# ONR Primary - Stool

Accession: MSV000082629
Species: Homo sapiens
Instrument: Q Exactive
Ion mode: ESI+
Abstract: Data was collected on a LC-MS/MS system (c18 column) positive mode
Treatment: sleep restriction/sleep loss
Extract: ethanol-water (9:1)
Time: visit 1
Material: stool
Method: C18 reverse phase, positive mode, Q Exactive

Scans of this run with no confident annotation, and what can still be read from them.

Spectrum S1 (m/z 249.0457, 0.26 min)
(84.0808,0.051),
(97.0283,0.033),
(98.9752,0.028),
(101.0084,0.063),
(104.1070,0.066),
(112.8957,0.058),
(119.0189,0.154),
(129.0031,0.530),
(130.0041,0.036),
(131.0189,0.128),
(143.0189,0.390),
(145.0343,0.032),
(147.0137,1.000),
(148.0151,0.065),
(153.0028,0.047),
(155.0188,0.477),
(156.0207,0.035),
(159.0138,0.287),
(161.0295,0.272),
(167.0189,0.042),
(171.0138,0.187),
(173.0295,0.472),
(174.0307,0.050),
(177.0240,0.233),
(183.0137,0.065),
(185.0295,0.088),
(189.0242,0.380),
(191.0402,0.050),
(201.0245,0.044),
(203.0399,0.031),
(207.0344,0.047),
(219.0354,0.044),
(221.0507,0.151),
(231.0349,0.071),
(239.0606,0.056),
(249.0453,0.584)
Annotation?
Precursor loses CO to 221.0507, C2H4O2 to 189.0242. No confident formula. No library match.

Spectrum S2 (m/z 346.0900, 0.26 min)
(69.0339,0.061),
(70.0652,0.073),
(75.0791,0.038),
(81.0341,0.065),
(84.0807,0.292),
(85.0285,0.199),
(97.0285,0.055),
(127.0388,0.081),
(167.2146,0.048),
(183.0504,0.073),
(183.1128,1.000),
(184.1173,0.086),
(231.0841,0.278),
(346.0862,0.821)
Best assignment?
Small ions: 127.0388 C6H7O3+, 97.0285 C5H5O2+, 85.0285 C4H5O2+, 84.0807 C5H10N+, 70.0652 C4H8N+, 69.0339 C4H5O+. Often a marker: 84.0807 (lysine or pipecolate immonium); isomers are possible. No confident formula. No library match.

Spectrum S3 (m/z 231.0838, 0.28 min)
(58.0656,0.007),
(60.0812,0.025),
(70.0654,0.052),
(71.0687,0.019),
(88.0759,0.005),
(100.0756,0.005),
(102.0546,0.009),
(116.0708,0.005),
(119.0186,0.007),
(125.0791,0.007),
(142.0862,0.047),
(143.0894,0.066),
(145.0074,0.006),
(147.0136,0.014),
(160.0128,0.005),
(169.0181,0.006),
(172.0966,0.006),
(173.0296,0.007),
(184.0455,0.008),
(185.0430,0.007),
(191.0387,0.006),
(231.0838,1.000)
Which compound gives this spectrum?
Reads as inorganic or metal-containing ion. This scan alone may not settle the call. (p = 0.78)

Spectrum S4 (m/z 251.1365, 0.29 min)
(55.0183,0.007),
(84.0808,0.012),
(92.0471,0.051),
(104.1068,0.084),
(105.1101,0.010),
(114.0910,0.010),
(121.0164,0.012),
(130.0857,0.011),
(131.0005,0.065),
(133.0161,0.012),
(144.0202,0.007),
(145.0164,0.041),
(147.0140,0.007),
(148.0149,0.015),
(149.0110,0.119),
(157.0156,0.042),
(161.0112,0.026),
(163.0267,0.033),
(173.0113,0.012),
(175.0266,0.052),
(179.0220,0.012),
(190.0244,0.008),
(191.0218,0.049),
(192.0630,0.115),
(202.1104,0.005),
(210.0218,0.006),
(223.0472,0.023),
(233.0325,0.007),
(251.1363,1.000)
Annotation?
Composition C11H20N2NaO3+; not identified further. This ion alone may not settle the call.

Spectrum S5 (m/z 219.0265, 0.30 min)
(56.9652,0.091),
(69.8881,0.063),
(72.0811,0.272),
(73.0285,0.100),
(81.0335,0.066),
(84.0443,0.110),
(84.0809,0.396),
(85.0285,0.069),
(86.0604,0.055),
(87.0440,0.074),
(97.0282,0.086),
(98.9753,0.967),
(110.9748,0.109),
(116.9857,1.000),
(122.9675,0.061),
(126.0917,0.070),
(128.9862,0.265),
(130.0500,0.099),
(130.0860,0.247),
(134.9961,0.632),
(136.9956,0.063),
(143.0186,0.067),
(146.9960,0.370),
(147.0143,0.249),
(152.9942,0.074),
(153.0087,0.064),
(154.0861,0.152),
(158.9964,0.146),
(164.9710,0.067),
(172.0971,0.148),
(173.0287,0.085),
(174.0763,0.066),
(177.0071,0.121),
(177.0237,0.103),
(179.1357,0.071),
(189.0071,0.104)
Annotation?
Small ions: 130.0500 C5H8NO3+, 97.0282 C5H5O2+, 86.0604 C4H8NO+, 85.0285 C4H5O2+, 84.0443 C4H6NO+, 81.0335 C5H5O+, 73.0285 C3H5O2+. No confident formula. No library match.

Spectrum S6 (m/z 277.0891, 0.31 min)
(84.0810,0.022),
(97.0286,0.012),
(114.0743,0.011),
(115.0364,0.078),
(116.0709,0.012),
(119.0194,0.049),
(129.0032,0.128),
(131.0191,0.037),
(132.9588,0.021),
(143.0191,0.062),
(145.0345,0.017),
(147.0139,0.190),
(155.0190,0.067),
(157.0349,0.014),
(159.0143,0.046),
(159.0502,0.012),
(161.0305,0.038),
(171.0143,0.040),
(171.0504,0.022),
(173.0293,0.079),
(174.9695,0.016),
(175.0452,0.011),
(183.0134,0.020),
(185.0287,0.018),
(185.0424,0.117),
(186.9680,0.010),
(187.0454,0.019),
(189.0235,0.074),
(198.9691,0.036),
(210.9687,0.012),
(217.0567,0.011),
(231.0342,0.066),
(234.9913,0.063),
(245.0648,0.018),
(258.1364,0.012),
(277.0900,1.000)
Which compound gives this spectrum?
Precursor loses C6H10O5 to 115.0364. Small ions: 116.0709 C5H10NO2+, 97.0286 C5H5O2+, 84.0810 C5H10N+. No confident formula. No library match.

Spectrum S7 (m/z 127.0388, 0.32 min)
(53.0391,0.132) <C4H5+>,
(53.9395,0.041),
(55.0183,0.162) <C3H3O+>,
(55.0547,0.052) <C4H7+>,
(56.9652,0.062),
(57.0339,0.034),
(68.9824,0.053),
(69.0338,1.000) <C4H5O+>,
(70.0654,0.045),
(71.0494,0.109) <C4H7O+>,
(72.9375,0.085),
(81.0336,0.615) <C5H5O+>,
(82.0138,0.040),
(82.0652,0.214),
(83.0129,0.091) <C4H3O2+>,
(84.0445,0.037),
(84.0810,0.060),
(84.9597,0.061),
(85.0285,0.125) <C4H5O2+>,
(86.0601,0.050),
(86.9927,0.096),
(90.9476,0.065),
(97.0284,0.244) <C5H5O2+>,
(98.9840,0.155),
(99.0439,0.159) <C5H7O2+>,
(100.0243,0.377),
(100.0755,0.060),
(105.0033,0.372),
(109.0284,0.709) <C6H5O2+>,
(109.0759,0.082),
(110.0084,0.041),
(113.9636,0.089),
(118.0349,0.208),
(119.0189,0.080),
(123.0137,0.087),
(127.0388,0.515) <C6H7O3+ (precursor)>
Annotation?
Composition C6H7O3+; not identified further. This scan alone may not settle the call. (p = 0.97)

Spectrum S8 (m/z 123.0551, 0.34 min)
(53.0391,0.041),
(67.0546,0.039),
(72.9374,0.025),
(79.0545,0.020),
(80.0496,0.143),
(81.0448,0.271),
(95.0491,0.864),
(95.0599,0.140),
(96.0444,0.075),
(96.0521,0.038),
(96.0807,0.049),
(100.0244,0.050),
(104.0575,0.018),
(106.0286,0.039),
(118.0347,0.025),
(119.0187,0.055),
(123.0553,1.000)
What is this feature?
Composition C6H7N2O+; not identified further.

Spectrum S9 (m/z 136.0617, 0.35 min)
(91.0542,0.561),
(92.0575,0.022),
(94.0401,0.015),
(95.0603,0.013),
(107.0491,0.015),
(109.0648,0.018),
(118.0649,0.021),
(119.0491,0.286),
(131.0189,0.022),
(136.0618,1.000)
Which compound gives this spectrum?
Composition C5H6N5+; not identified further.

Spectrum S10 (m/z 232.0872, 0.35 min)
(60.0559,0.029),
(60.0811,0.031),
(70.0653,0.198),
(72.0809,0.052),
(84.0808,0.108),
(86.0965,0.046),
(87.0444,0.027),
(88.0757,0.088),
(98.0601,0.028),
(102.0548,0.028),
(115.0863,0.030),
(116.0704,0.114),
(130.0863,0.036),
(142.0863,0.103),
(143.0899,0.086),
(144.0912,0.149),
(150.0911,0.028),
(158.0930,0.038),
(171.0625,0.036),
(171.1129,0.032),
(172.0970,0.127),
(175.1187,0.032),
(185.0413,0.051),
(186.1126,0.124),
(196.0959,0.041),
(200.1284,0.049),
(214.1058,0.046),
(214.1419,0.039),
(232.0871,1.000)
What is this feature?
Small ions: 172.0970 C8H14NO3+, 171.1129 C8H15N2O2+, 115.0863 C5H11N2O+, 60.0811 C3H10N+. No confident formula. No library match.

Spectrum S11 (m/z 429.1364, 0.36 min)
(117.9164,0.015),
(182.1629,0.013),
(205.0473,0.125) <C9H10NaO4+>,
(266.0761,0.019),
(267.0838,0.217) <C11H16NaO6+>,
(307.9229,0.016),
(429.1368,1.000) <C17H26NaO11+ (precursor)>
Annotation?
Tentatively COc1cc(C(O)C(O)CO)cc(OC)c1OC1OC(CO)C(O)C(O)C1O or a related isomer (C17H26O11, [M+Na]+). Likely class: Organooxygen compounds. (p = 0.67).
Ranked candidates for C17H26O11 [M+Na]+: COc1cc(C(O)C(O)CO)cc(OC)c1OC1OC(CO)C(O)C(O)C1O, p=67% | none of these, p=33%

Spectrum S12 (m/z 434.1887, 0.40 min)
(70.0655,0.032) <C4H8N+>,
(72.0811,0.128) <C4H10N+>,
(74.9757,0.017),
(84.0808,0.019) <C5H10N+>,
(112.0395,0.041) <C5H6NO2+>,
(124.0089,0.018),
(127.0866,0.139) <C6H11N2O+>,
(143.1012,0.017),
(146.0258,0.019),
(151.0874,0.027) <C8H11N2O+>,
(159.0588,0.023) <C6H11N2OS+>,
(168.8515,0.018),
(169.0970,0.378) <C8H13N2O2+>,
(183.1121,0.030) <C9H15N2O2+>,
(201.0692,0.245),
(232.0770,0.022),
(235.0575,0.026),
(240.1696,0.020) <C12H22N3O2+>,
(257.1958,0.025),
(276.0842,0.020) <C10H18N3O2S2+>,
(306.1295,0.031) <C12H24N3O2S2+>,
(323.1580,0.107),
(392.1756,0.032),
(416.1780,0.031) <C17H30N5O3S2+>,
(434.1891,1.000) <C17H32N5O4S2+ (precursor)>
Which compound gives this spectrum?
C17H32N5O4S2+; most likely C17H31N5O4S2 as [M+H]+. No structure assigned. (p = 0.84)

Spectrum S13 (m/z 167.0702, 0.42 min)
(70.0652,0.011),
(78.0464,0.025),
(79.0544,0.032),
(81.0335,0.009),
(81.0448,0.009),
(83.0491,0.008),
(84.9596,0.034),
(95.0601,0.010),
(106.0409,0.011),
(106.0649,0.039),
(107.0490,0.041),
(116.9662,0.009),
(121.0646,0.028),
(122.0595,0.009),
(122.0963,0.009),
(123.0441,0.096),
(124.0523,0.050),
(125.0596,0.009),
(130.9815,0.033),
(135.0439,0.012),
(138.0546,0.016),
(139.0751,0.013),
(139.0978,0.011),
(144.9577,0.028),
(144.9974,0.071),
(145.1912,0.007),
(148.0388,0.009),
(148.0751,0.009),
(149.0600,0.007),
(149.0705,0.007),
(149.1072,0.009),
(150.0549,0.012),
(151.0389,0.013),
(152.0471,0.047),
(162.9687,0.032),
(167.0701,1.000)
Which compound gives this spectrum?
Precursor loses CO to 139.0751, CH4O to 135.0439, CH2O2 to 121.0646, C2H4O2 to 107.0490. Small ions: 138.0546 C7H8NO2+, 125.0596 C7H9O2+, 123.0441 C7H7O2+, 121.0646 C8H9O+, 107.0490 C7H7O+, 106.0649 C7H8N+, 95.0601 C5H7N2+, 83.0491 C5H7O+, 81.0335 C5H5O+, 79.0544 C6H7+. No confident formula. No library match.

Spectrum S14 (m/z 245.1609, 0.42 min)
(58.0656,0.058) <C3H8N+>,
(60.0560,0.078),
(60.0812,0.076) <C3H10N+>,
(70.0654,0.680) <C4H8N+>,
(71.0494,0.132) <C4H7O+>,
(72.0809,0.068) <C4H10N+>,
(75.0443,0.269) <C3H7O2+>,
(84.0808,0.228) <C5H10N+>,
(88.0758,0.124) <C4H10NO+>,
(100.0757,0.274) <C5H10NO+>,
(107.0490,0.129) <C7H7O+>,
(112.0869,0.173) <C5H10N3+>,
(113.0708,0.146) <C5H9N2O+>,
(114.0547,0.070) <C5H8NO2+>,
(114.1025,0.059) <C5H12N3+>,
(115.0865,0.390) <C5H11N2O+>,
(116.0705,0.454) <C5H10NO2+>,
(125.0597,0.291) <C7H9O2+>,
(130.0863,0.069) <C6H12NO2+>,
(140.0703,0.200) <C7H10NO2+>,
(152.0468,0.223),
(153.0547,1.000),
(158.0923,0.669) <C6H12N3O2+>,
(167.0704,0.066),
(167.1181,0.070) <C9H15N2O+>,
(169.0495,0.162),
(170.0568,0.059),
(175.1189,0.569) <C6H15N4O2+>,
(175.1437,0.128) <C8H19N2O2+>,
(181.0491,0.139),
(185.1282,0.284) <C9H17N2O2+>,
(186.0871,0.114) <C7H12N3O3+>,
(186.1124,0.616) <C9H16NO3+>,
(200.1284,0.245),
(213.0754,0.213),
(228.1351,0.398) <C10H18N3O3+>
Best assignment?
Tentatively C4:0 N-Acyl Arginine, CCCC(=O)NC(CCCNC(=N)N)C(=O)O or a related isomer (C10H20N4O3, [M+H]+). This structure is predicted, not taken from a compound database. (p = 0.73).
Ranked candidates for C10H20N4O3 [M+H]+: C4:0 N-Acyl Arginine, CCCC(=O)NC(CCCNC(=N)N)C(=O)O (in silico), p=73% | none of these, p=27%

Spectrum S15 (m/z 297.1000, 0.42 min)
(70.0654,0.023),
(81.0451,0.034),
(84.0814,0.025),
(91.9115,0.033),
(122.0711,1.000) <C6H8N3+>,
(130.8966,0.024),
(235.8687,0.033),
(269.1060,0.027),
(297.1008,0.667) <C12H17N4O3S+ (precursor)>
Identity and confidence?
Best ion formula, uncertain: C12H17N4O3S+. (p = 0.78)
